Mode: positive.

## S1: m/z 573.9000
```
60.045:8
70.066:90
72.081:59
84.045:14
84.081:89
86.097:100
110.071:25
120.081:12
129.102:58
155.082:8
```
Low-mass fragments fit 155.082 C7H11N2O2+, 129.102 C6H13N2O+, 120.081 C8H10N+, 110.071 C5H8N3+, 86.097 C5H12N+, 84.081 C5H10N+, 84.045 C4H6NO+, 72.081 C4H10N+, 70.066 C4H8N+, 60.045 C2H6NO+. Often a marker: 110.071 (histidine immonium), 86.097 (leucine or isoleucine immonium), 84.081 (lysine or pipecolate immonium); isomers are possible. It comes off at 3.8 min.

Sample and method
Organism or sample type: Mus musculus
Instrument: Q Exactive
Study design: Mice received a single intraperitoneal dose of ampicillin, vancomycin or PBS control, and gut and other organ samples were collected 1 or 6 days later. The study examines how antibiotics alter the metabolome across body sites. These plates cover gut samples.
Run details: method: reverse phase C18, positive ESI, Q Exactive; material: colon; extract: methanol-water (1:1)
Study: ABX 3D Mouse Plates 1-16
